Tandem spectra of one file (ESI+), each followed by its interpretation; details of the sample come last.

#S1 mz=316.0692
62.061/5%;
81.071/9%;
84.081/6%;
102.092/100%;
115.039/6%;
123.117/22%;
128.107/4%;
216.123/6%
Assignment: By mass alone: 115.039 C5H7O3+, 84.081 C5H10N+, 81.071 C6H9+, 62.061 C2H8NO+. Tentative formulas, best first: C9H18NO9S+, score 0.15; C11H15N3O6P+, score 0.14. RT 103 s.

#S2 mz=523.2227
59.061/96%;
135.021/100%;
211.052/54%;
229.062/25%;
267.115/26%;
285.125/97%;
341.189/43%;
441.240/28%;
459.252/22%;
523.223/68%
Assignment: By mass alone: 59.061 C2H7N2+. RT 109 s.

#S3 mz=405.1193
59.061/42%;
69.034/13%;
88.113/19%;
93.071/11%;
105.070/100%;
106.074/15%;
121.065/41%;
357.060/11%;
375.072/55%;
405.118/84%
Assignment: By mass alone: 105.070 C8H9+, 93.071 C7H9+, 88.113 C5H14N+, 69.034 C4H5O+, 59.061 C2H7N2+. RT 119 s.

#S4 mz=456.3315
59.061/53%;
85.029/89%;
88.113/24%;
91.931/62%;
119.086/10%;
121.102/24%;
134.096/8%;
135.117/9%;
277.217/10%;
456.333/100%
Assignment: By mass alone: 135.117 C10H15+, 121.102 C9H13+, 119.086 C9H11+, 88.113 C5H14N+, 85.029 C4H5O2+, 59.061 C2H7N2+. RT 126 s.

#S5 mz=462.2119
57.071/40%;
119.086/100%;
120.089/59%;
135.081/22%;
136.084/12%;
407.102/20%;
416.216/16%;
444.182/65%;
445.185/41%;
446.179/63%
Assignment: Neutral losses: NH3 to 445.185. By mass alone: 119.086 C9H11+, 57.071 C4H9+. RT 134 s.

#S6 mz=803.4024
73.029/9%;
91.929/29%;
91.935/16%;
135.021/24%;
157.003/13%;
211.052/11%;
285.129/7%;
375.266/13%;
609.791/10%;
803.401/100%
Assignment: By mass alone: 73.029 C3H5O2+. RT 252 s.

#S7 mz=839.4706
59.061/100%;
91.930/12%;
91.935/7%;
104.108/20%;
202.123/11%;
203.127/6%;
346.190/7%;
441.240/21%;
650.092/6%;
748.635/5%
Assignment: By mass alone: 104.108 C5H14NO+, 59.061 C2H7N2+. Often a marker: 104.108 (choline); isomers are possible. RT 255 s.

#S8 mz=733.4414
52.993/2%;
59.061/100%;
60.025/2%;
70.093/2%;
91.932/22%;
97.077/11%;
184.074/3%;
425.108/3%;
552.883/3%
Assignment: By mass alone: 97.077 C5H9N2+, 59.061 C2H7N2+. RT 256 s.

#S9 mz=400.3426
59.061/16%;
60.082/5% [C3H10N+];
85.029/100% [C4H5O2+];
86.032/2%;
91.932/4%;
118.960/2%;
161.835/3%;
238.138/2%;
400.342/52% [precursor]
Assignment: Ion formula C23H46NO4+; adduct and structure open. Class: Fatty Acyls. This scan alone may not settle the call. (p = 0.98). RT 268 s.

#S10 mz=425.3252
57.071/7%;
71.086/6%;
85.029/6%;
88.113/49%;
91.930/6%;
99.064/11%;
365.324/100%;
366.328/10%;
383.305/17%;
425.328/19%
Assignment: By mass alone: 88.113 C5H14N+, 85.029 C4H5O2+, 71.086 C5H11+, 57.071 C4H9+. RT 409 s.

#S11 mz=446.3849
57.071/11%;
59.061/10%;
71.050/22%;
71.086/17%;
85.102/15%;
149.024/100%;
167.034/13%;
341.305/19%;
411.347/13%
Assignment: By mass alone: 85.102 C6H13+, 71.086 C5H11+, 71.050 C4H7O+, 59.061 C2H7N2+, 57.071 C4H9+. RT 425 s.

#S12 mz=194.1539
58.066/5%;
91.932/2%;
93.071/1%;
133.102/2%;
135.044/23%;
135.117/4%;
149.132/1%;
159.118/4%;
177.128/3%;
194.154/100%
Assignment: C12H20NO+; most likely C12H19NO as [M+H]+. No structure assigned. RT 561 s.

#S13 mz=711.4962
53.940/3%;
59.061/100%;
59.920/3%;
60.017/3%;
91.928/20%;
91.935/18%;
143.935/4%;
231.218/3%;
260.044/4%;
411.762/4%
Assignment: Best ion formula, uncertain: C40H72O8P+. This ion alone may not settle the call. Much of the strong signal is not assigned to this ion. RT 592 s.

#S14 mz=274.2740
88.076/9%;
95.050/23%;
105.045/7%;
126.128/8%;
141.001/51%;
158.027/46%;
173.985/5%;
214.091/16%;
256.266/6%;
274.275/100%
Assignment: Ion formula C16H36NO2+; adduct and structure open. RT 681 s.

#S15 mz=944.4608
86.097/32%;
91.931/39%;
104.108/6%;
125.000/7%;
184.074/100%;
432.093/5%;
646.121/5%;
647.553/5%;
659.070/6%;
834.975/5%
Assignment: By mass alone: 104.108 C5H14NO+, 86.097 C5H12N+. RT 695 s.

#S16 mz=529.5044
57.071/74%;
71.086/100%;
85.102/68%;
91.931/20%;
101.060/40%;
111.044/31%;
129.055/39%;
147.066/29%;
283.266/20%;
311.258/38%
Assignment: By mass alone: 85.102 C6H13+, 71.086 C5H11+, 57.071 C4H9+. RT 705 s.

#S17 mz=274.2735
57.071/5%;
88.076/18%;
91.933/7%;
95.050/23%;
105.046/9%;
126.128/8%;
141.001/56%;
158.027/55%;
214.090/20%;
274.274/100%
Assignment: Ion formula C16H36NO2+; adduct and structure open. RT 723 s.

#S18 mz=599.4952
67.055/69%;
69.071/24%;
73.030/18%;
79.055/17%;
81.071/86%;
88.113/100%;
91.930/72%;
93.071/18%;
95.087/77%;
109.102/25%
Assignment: By mass alone: 109.102 C8H13+, 95.087 C7H11+, 93.071 C7H9+, 88.113 C5H14N+, 81.071 C6H9+, 79.055 C6H7+, 73.030 C3H5O2+, 69.071 C5H9+, 67.055 C5H7+. RT 793 s.

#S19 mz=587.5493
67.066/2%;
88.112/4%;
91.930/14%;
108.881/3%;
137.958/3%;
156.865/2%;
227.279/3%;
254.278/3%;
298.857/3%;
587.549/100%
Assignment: Ion formula C36H72N2NaO2+; adduct and structure open. This ion alone may not settle the call. RT 832 s.

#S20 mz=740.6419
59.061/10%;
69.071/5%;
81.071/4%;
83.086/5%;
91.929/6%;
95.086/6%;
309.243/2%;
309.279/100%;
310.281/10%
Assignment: By mass alone: 95.086 C7H11+, 83.086 C6H11+, 59.061 C2H7N2+. RT 839 s.

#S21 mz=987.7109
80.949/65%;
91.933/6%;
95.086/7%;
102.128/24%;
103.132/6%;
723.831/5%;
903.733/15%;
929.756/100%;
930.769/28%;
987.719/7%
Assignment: By mass alone: 102.128 C6H16N+, 95.086 C7H11+. RT 984 s.

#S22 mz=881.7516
67.055/8% [C5H7+];
69.071/9% [C5H9+];
81.071/13% [C6H9+];
83.086/10% [C6H11+];
95.086/12% [C7H11+];
109.102/7% [C8H13+];
577.521/10%;
599.502/8% [C37H68NaO4+];
603.538/7%;
881.758/100% [precursor]
Assignment: C55H102NaO6+; most likely C55H102O6 as [M+Na]+. No structure assigned. Class: Glycerolipids. (p = 0.87). RT 1005 s.

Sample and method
Species: Homo sapiens
Acquired on: Q-Exactive
Preparation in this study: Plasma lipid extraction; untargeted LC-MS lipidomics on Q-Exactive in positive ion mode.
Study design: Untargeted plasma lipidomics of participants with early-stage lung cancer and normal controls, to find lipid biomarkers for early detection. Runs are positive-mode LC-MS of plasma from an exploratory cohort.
Clinical group: early-stage lung cancer
Material: plasma
Method: positive mode LC-MS, Q-Exactive
Study: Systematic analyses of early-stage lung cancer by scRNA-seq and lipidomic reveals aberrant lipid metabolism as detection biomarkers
